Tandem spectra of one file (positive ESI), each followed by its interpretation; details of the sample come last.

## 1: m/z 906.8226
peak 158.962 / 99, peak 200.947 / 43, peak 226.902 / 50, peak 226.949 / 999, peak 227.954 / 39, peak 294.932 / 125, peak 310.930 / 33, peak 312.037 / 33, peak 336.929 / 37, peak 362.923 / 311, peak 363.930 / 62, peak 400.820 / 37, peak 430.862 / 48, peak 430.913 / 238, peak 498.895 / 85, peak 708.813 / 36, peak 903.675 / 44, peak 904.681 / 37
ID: Probably not a sample metabolite as such: salt cluster ion, C13H13O26Na14+. A better scan would help confirm this. RT = 9.6 min

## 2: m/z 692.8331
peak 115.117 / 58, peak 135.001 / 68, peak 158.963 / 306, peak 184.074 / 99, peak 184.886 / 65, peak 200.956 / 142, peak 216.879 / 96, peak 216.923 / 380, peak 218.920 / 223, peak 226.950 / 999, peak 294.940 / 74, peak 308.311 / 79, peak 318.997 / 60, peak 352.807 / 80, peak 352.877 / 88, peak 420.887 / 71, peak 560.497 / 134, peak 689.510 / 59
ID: Likely inorganic or metal-containing ion. RT = 9.3 min

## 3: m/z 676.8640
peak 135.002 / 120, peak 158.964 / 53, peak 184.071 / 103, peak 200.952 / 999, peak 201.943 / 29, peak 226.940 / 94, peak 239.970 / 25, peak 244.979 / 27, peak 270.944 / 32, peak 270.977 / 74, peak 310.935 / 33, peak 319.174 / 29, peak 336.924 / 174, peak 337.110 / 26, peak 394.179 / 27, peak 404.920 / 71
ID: Likely inorganic or metal-containing ion. RT = 9.5 min

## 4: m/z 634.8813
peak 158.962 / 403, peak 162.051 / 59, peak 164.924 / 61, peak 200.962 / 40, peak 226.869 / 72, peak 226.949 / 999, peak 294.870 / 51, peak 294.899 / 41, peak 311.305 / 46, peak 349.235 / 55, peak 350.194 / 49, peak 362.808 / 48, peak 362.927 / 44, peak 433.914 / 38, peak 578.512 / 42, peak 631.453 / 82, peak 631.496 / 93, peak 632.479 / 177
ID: Likely inorganic or metal-containing ion. A better scan would help confirm this. RT = 9.1 min

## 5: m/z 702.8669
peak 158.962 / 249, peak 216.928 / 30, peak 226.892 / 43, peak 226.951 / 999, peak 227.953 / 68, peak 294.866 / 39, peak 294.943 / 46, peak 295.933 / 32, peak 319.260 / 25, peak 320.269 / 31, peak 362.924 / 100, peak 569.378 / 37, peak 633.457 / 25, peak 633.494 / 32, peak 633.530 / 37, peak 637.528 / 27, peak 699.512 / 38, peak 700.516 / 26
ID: Probably not a sample metabolite as such: salt cluster ion, C10O10F15Na6+. RT = 9.4 min

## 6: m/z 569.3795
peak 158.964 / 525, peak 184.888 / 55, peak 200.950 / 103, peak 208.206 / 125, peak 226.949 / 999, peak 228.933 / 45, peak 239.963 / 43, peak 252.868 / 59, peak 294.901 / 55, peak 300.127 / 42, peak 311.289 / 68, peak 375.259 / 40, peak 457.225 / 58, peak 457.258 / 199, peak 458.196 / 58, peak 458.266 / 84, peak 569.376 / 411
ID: The ion is C33H54NaO6+. This ion alone may not settle the call. Much of the strong signal is not assigned to this ion. RT = 9.4 min

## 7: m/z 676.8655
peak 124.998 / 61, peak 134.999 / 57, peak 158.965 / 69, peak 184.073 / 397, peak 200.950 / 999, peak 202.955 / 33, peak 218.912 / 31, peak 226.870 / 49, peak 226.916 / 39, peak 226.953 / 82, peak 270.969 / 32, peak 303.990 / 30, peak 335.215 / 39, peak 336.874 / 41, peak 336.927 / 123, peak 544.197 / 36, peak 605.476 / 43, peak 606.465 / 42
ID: Likely inorganic or metal-containing ion. RT = 9.0 min

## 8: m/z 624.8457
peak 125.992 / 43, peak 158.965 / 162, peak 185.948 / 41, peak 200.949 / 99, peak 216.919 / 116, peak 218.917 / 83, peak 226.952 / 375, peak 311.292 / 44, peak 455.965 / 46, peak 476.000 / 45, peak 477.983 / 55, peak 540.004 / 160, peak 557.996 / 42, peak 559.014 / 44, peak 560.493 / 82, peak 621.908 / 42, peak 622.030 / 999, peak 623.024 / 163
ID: Likely inorganic or metal-containing ion. A better scan would help confirm this. RT = 9.6 min

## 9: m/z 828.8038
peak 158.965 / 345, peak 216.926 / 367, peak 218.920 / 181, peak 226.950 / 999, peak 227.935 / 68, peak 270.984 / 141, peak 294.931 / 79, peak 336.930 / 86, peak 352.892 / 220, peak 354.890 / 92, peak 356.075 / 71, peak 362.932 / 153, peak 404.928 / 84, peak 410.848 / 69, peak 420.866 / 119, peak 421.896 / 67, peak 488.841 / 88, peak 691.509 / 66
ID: Probably not a sample metabolite as such: salt cluster ion, C11H11O22ClNa13+. A better scan would help confirm this. RT = 9.8 min

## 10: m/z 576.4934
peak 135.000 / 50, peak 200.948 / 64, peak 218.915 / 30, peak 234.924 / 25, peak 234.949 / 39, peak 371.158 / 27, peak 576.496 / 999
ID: The ion is C34H67NNaO4+. This ion alone may not settle the call. RT = 9.1 min

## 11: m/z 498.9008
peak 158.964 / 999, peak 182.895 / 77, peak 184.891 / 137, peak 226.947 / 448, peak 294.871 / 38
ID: Likely inorganic or metal-containing ion. A better scan would help confirm this. RT = 9.3 min

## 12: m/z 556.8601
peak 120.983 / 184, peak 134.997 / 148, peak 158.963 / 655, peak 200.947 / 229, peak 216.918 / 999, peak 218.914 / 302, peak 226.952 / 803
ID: Likely inorganic or metal-containing ion. RT = 9.4 min

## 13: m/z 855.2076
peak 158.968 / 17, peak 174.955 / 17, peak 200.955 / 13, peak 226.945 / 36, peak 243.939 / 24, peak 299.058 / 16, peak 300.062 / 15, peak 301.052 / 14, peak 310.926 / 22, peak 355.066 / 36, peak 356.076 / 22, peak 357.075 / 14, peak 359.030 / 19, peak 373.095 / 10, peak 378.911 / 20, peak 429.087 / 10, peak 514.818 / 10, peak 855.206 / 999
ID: Ion formula probably C42H40NaO18+. A better scan would help confirm this. RT = 9.3 min

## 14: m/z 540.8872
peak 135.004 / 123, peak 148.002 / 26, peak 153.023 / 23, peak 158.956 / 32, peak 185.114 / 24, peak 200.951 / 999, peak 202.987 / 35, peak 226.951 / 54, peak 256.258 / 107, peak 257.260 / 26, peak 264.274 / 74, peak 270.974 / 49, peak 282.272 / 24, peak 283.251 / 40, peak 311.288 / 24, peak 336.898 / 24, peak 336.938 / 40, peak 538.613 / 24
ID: Likely inorganic or metal-containing ion. A better scan would help confirm this. RT = 9.3 min

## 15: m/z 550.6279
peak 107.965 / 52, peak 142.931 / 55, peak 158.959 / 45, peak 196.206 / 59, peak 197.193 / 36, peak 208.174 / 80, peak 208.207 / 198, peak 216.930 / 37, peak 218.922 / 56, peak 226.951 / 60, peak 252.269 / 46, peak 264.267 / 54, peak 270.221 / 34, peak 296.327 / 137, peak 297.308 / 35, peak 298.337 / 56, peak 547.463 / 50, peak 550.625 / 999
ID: Ion formula probably C38H80N+. RT = 9.1 min

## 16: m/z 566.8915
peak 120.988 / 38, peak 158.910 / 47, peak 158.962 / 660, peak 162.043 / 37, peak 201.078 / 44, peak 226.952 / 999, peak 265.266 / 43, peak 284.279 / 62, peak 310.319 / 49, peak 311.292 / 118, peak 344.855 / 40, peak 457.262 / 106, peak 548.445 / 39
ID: Likely inorganic or metal-containing ion. RT = 9.4 min

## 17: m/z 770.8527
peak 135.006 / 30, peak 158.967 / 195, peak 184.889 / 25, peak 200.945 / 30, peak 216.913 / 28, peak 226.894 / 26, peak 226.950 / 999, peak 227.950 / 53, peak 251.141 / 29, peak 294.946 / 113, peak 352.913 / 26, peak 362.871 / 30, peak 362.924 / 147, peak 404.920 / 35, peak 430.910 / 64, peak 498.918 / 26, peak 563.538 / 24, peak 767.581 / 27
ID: Probably not a sample metabolite as such: salt cluster ion, C11H7O18F6Na10+. A better scan would help confirm this. RT = 9.5 min

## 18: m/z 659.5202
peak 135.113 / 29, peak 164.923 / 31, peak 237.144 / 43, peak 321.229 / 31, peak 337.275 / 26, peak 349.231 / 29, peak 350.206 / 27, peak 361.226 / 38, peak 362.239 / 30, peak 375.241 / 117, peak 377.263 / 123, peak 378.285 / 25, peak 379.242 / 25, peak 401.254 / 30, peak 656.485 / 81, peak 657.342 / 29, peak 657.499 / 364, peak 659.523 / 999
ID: Ion formula probably C39H72NaO6+. A better scan would help confirm this. RT = 9.2 min

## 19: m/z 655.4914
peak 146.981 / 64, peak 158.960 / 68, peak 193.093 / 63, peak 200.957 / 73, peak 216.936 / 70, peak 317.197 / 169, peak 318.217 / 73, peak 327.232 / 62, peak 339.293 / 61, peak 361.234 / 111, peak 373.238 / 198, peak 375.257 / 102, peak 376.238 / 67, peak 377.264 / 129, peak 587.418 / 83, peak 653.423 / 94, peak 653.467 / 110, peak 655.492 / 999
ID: Ion formula probably C39H68NaO6+. This ion alone may not settle the call. RT = 9.2 min

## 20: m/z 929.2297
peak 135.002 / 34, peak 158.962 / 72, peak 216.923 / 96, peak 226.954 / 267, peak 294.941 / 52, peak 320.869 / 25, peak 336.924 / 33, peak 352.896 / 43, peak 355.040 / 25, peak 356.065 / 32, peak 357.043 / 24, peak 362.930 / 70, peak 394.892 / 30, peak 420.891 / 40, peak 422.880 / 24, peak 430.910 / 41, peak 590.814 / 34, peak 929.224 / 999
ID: Likely siloxane background ion. A better scan would help confirm this. RT = 9.7 min

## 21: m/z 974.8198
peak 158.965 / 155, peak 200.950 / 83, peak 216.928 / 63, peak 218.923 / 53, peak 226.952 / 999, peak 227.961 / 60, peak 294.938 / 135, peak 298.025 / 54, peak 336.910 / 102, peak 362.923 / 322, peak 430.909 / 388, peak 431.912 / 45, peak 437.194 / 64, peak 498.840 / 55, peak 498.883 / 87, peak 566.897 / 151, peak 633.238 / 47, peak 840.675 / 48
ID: Ion formula probably C63H108NO6+. A better scan would help confirm this. Much of the strong signal is not assigned to this ion. RT = 9.8 min

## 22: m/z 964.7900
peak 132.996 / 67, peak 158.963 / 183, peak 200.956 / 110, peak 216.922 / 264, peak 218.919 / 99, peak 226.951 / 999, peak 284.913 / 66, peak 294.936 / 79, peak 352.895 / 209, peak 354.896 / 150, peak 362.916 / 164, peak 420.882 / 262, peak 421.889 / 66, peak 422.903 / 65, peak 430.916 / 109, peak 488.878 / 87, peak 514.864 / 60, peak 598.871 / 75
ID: Probably not a sample metabolite as such: salt cluster ion, C13H13O26ClNa15+. A better scan would help confirm this. RT = 9.7 min

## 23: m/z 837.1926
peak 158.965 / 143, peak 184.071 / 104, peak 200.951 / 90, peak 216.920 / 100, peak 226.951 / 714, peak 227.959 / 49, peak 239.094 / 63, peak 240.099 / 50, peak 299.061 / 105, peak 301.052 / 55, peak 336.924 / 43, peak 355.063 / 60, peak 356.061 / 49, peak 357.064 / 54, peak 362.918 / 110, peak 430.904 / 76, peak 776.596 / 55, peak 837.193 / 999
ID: Likely siloxane background ion. A better scan would help confirm this. RT = 9.0 min

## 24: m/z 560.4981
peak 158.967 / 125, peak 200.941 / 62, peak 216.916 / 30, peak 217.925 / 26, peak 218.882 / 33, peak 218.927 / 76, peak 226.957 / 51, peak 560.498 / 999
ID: Likely inorganic or metal-containing ion. A better scan would help confirm this. RT = 9.4 min

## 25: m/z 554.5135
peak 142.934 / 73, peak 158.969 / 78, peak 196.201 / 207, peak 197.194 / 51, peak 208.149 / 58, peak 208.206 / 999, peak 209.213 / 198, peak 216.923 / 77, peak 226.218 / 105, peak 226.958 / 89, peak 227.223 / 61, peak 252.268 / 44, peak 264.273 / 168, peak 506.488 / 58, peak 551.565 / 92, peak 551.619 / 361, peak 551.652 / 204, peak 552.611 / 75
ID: Ion formula probably C34H68NO4+. RT = 9.1 min.
Peak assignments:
208.206 C14H26N+
252.268 C17H34N+
506.488 C33H64NO2+

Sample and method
Source given for the study: animalia
Instrument: maXis
Preparation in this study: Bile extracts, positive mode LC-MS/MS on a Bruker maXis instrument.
Method: positive mode LC-MS/MS, maXis
Material: bile
Data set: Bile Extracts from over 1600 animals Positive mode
